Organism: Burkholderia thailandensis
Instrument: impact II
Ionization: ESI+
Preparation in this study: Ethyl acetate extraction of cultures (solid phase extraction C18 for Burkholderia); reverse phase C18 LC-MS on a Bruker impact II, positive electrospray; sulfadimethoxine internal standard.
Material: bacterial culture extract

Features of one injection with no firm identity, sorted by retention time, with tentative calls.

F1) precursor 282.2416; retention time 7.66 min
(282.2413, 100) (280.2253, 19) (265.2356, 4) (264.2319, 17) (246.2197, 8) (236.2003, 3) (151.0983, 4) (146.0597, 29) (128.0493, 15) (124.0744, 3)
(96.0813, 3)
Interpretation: Ion formula C17H32NO2+; adduct and structure open.

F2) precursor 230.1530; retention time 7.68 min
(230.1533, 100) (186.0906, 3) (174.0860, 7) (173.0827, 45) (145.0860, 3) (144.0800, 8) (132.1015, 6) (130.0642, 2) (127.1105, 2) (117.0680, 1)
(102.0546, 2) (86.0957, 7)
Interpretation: [M+H]+ of C15H19NO; best candidate, uncertain: 3-Methyl-2-pentyl-1H-quinolin-4-one, CCCCCc1[nH]c2ccccc2c(=O)c1C. Class: Quinolines and derivatives. (p = 0.62).
Candidates for C15H19NO [M+H]+, with the chance of each: 3-Methyl-2-pentyl-1H-quinolin-4-one, CCCCCc1[nH]c2ccccc2c(=O)c1C, p=0.62 | 1-Methyl-2-pentyl-4(1H)-quinolinone, CCCCCc1cc(=O)c2ccccc2n1C, p=0.04 | 2-methyl-3-pentyl-1H-quinolin-4-one, CCCCCc1c(C)[nH]c2ccccc2c1=O, p=0.04 | none of these, p=0.30

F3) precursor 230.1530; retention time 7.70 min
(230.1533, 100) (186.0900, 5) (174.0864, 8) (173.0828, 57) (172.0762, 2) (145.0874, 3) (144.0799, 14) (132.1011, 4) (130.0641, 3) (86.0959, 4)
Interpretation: [M+H]+ of C15H19NO; best candidate, uncertain: 3-Methyl-2-pentyl-1H-quinolin-4-one, CCCCCc1[nH]c2ccccc2c(=O)c1C. (p = 0.62).
Candidates for C15H19NO [M+H]+, with the chance of each: 3-Methyl-2-pentyl-1H-quinolin-4-one, CCCCCc1[nH]c2ccccc2c(=O)c1C, p=0.62 | 1-Methyl-2-pentyl-4(1H)-quinolinone, CCCCCc1cc(=O)c2ccccc2n1C, p=0.04 | 2-methyl-3-pentyl-1H-quinolin-4-one, CCCCCc1c(C)[nH]c2ccccc2c1=O, p=0.04 | none of these, p=0.30

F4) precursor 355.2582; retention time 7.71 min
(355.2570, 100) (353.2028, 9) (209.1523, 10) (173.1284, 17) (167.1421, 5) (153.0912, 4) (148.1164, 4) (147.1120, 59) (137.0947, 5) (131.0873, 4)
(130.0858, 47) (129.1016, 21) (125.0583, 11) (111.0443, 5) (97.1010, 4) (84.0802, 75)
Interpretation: Ion C19H35N2O4+, likely [M+H]+ of C19H34N2O4; structure open. (p = 0.86)

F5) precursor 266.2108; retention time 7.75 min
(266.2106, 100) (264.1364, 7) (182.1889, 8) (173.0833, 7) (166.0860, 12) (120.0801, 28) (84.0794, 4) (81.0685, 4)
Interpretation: Best ion formula, uncertain: C16H28NO2+. This scan alone may not settle the call. (p = 0.71)

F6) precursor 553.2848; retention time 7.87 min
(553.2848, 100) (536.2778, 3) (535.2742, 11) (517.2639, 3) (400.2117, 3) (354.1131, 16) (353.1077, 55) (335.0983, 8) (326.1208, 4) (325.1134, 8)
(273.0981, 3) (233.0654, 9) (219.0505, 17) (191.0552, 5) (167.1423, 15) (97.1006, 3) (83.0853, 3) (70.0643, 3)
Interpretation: Tentative formulas, best first: C26H41N4O9+ 0.41. Precursor loses H2O to 535.2742. Fragments with one fitting formula: 167.1423 C11H19O+, 70.0643 C4H8N+.

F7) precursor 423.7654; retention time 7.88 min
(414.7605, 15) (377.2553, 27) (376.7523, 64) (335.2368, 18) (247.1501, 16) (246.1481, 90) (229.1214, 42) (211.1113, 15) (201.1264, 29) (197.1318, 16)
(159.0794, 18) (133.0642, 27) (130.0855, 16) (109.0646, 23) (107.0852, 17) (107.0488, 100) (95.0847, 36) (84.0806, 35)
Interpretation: Fragments with one fitting formula: 109.0646 C7H9O+, 107.0852 C8H11+, 107.0488 C7H7O+, 95.0847 C7H11+, 84.0806 C5H10N+.

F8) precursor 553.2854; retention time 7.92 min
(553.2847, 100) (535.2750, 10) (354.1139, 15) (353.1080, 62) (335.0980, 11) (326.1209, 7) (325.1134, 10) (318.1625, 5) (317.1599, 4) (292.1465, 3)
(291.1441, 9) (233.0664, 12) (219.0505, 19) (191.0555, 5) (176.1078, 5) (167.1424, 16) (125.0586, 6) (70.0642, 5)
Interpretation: Precursor loses H2O to 535.2750. Fragments with one fitting formula: 167.1424 C11H19O+.
